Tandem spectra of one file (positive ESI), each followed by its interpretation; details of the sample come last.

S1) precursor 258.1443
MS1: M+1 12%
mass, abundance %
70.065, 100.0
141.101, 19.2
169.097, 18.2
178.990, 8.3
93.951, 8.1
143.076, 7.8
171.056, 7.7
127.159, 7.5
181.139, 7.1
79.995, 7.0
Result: Tentative composition C11H20N3O4+. This scan alone may not settle the call. (p = 0.87). Eluted at 379 s. Collision energy 35.
Chance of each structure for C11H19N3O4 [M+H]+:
- Pro-Ala-Ala, CC(NC(=O)C(C)NC(=O)C1CCCN1)C(=O)O 30%
- Ala-Pro-Ala, CC(N)C(=O)N1CCCC1C(=O)NC(C)C(=O)O 12%
- COC(=O)C(C)NC(=O)CNC(=O)C1CCCN1 (in silico) 3%
- something else 55%

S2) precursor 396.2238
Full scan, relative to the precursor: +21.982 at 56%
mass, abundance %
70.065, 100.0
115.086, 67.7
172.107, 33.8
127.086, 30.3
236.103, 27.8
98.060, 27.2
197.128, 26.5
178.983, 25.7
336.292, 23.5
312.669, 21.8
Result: Fragments: 172.107 C7H14N3O2+, 127.086 C6H11N2O+, 115.086 C5H11N2O+, 70.065 C4H8N+. Ion C18H30N5O5+, likely [M+H]+ of C18H29N5O5; structure open. (p = 0.87). Eluted at 241 s. Collision energy 35.

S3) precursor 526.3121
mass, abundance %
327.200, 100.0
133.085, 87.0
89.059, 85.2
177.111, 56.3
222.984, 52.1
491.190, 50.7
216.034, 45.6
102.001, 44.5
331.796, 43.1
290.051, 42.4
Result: Composition C24H49NO9P+; not identified further. This scan alone may not settle the call. Eluted at 474 s. Collision energy 35.

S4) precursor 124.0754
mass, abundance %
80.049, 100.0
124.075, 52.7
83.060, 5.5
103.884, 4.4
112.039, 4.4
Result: Ion C7H10NO+, likely [M+H]+ of C7H9NO; structure open. (p = 0.71). Eluted at 337 s. Collision energy 35.

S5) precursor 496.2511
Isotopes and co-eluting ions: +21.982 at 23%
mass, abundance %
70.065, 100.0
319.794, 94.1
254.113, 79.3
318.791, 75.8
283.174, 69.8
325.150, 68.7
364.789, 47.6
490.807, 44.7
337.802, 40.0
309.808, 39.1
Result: Unassigned. Eluted at 451 s. Collision energy 35.

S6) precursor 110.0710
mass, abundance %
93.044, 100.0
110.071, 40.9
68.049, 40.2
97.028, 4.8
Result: Losses from the precursor: NH3 to 93.044. Main product ions: 93.044 C5H5N2+, 68.049 C4H6N+. Ion C5H8N3+, likely [M+H]+ of C5H7N3; structure open. (p = 0.89). Eluted at 337 s. Collision energy 35.
Chance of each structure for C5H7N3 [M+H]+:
- 2-amino-4-methylpyrimidine, Cc1ccnc(N)n1 19%
- 3,4-diaminopyridine, N=c1cc[nH]cc1N 4%
- something else 77%

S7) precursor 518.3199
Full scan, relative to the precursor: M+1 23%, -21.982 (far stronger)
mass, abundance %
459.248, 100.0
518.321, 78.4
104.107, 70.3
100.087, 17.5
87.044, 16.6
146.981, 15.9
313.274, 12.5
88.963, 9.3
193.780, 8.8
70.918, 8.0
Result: Fragment formulas: 104.107 C5H14NO+, 87.044 C4H7O2+. Composition C24H50NNaO7P+; not identified further. Eluted at 260 s. Collision energy 35.

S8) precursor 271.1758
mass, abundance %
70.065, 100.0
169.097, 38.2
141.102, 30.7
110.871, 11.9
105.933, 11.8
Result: Ion C12H23N4O3+, likely [M+H]+ of C12H22N4O3; structure open. (p = 0.77). Eluted at 472 s. Collision energy 35.
Chance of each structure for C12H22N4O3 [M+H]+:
- CC(N)C(=O)N1CCCC1C(=O)NC(C)(C)C(N)=O (in silico) 20%
- something else 80%

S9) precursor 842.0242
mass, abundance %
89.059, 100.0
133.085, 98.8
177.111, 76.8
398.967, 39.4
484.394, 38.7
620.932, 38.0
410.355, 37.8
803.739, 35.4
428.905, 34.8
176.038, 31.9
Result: Unassigned. The spectrum may be mixed. Eluted at 347 s. Collision energy 35.

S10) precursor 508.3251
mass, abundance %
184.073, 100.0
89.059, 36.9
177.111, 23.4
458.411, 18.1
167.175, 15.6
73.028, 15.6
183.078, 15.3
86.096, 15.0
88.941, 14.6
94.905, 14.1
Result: Candidate ion formulas, none certain: C28H46NO7+ (59% of fragment height). The spectrum may be mixed. Eluted at 463 s. Collision energy 35.

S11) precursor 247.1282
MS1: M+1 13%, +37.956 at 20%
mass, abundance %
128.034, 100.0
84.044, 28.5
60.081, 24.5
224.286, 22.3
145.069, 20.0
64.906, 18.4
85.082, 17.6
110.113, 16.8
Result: Tentative composition C10H19N2O5+. This scan alone may not settle the call. (p = 0.70). Eluted at 497 s. Collision energy 35.

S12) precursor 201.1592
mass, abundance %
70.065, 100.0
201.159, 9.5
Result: Ion C10H21N2O2+, likely [M+H]+ of C10H20N2O2; structure open. (p = 0.75) The spectrum may be mixed. Eluted at 253 s. Collision energy 35.

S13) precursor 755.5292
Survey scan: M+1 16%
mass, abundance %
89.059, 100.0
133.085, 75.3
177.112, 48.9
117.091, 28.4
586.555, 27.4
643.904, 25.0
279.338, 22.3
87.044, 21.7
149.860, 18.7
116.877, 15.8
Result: No annotation. Eluted at 333 s. Collision energy 35.

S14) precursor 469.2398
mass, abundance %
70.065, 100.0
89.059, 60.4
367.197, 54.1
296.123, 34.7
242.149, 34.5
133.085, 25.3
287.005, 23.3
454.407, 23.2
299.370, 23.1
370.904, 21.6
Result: Unassigned. The spectrum may be mixed. Eluted at 453 s. Collision energy 35.

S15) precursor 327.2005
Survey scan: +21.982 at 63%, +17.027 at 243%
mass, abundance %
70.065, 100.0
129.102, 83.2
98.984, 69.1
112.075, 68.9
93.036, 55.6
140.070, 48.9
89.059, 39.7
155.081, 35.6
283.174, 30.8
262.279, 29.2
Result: No confident match or formula. Eluted at 526 s. Collision energy 35.

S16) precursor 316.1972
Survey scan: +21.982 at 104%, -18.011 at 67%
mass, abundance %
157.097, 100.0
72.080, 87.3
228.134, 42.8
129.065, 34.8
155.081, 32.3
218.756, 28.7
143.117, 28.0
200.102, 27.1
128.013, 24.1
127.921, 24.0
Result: No annotation. Eluted at 530 s. Collision energy 35.

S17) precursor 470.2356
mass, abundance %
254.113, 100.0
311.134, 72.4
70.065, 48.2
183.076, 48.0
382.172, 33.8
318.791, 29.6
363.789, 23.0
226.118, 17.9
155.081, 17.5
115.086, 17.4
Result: No confident match or formula. The spectrum may be mixed. Eluted at 432 s. Collision energy 35.

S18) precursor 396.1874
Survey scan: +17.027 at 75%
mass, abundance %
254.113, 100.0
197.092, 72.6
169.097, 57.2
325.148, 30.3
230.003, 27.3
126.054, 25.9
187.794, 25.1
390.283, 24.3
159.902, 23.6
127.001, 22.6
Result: No annotation. Eluted at 341 s. Collision energy 35.

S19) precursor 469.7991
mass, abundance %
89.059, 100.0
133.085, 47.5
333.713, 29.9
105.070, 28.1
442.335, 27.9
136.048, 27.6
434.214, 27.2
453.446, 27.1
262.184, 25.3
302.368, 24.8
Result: Unknown. Eluted at 314 s. Collision energy 35.

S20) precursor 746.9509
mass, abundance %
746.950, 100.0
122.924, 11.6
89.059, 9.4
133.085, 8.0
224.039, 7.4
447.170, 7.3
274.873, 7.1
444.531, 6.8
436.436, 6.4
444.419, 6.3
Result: Not annotated. The spectrum may be mixed. Eluted at 493 s. Collision energy 35.

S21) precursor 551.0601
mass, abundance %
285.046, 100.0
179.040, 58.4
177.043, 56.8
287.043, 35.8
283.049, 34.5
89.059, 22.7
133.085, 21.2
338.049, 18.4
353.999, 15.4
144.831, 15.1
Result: Unassigned. Eluted at 477 s. Collision energy 35.

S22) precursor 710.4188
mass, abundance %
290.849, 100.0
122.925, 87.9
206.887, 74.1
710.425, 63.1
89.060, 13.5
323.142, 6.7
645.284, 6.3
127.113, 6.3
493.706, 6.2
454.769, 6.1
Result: Unknown. The spectrum may be mixed. Eluted at 491 s. Collision energy 35.

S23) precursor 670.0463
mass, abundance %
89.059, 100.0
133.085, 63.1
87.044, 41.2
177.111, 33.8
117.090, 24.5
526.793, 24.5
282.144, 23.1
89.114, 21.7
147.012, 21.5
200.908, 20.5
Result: No confident match or formula. Eluted at 435 s. Collision energy 35.

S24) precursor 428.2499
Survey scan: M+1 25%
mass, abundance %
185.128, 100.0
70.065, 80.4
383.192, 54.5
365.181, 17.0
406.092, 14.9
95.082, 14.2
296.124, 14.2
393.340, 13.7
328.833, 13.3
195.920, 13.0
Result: Losses from the precursor: C2H7N to 383.192. Eluted at 472 s. Collision energy 35.

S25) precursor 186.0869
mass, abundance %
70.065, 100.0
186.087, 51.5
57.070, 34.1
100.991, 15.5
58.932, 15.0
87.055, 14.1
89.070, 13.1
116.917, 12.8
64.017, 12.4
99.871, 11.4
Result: Fragments: 89.070 C3H9N2O+, 87.055 C3H7N2O+, 70.065 C4H8N+, 57.070 C4H9+. Tentative composition C7H12N3O3+. (p = 0.86) The spectrum may be mixed. Eluted at 528 s. Collision energy 35.

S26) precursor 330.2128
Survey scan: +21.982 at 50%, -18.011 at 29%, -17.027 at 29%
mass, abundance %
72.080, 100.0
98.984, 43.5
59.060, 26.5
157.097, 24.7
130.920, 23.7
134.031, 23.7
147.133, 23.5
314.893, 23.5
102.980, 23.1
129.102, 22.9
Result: Tentative composition C14H28N5O4+. Another ion of the same compound would help confirm this. (p = 0.76). Eluted at 509 s. Collision energy 35.

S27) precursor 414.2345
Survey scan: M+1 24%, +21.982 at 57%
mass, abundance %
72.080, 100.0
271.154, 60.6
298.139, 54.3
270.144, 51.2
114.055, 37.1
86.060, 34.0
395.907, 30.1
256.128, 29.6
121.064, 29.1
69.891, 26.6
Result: Unknown. Eluted at 261 s. Collision energy 35.

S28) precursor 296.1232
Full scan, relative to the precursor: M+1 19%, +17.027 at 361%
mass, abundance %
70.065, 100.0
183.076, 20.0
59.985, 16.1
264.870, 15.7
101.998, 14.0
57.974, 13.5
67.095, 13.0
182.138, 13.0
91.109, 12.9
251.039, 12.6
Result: Peaks explained: 183.076 C8H11N2O3+, 70.065 C4H8N+. Tentative composition C13H18N3O5+. (p = 0.51). Eluted at 474 s. Collision energy 35.

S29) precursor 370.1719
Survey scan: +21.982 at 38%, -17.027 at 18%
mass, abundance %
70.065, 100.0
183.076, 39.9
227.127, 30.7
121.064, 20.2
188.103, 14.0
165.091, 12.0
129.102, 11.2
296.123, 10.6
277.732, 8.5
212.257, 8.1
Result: Fragment formulas: 227.127 C12H19O4+, 188.103 C7H14N3O3+, 183.076 C8H11N2O3+, 165.091 C10H13O2+, 121.064 C8H9O+, 70.065 C4H8N+. Tentative composition C15H24N5O6+. (p = 0.61). Eluted at 511 s. Collision energy 35.

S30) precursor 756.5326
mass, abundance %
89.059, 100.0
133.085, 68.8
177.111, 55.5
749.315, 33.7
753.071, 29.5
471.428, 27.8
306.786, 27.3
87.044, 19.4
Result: Not annotated. Eluted at 329 s. Collision energy 35.

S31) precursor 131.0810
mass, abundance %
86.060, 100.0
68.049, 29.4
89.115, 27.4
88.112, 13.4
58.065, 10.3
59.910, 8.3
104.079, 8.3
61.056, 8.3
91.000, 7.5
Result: Losses from the precursor: CH3NO to 86.060. Ion C5H11N2O2+, likely [M+H]+ of C5H10N2O2; structure open. This scan alone may not settle the call. (p = 0.84) The spectrum may be mixed. Eluted at 301 s. Collision energy 35.

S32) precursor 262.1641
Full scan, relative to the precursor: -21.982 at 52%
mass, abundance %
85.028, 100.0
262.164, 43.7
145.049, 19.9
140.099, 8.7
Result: Assigned ions: 145.049 C6H9O4+, 85.028 C4H5O2+. Tentative composition C12H24NO5+. (p = 0.81). Eluted at 422 s. Collision energy 35.

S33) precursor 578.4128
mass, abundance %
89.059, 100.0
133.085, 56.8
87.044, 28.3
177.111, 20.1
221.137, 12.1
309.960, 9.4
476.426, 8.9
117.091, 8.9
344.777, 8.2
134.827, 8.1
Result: No confident match or formula. The spectrum may be mixed. Eluted at 336 s. Collision energy 35.

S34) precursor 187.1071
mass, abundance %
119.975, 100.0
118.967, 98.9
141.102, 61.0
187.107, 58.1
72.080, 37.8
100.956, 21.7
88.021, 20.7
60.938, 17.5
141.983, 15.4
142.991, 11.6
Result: Losses from the precursor: CH2O2 to 141.102. The spectrum may be mixed. Eluted at 444 s. Collision energy 35.

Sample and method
Species: Homo sapiens
MS platform: Obitrap ID-X Tribrid
Method: HILIC, positive ESI, metabolomics
Clinical group: deceased body donor
Material: tibial bone
Decomposition stage: Fresh
Time: 2-10 days (fresh, pre-placement)
Study: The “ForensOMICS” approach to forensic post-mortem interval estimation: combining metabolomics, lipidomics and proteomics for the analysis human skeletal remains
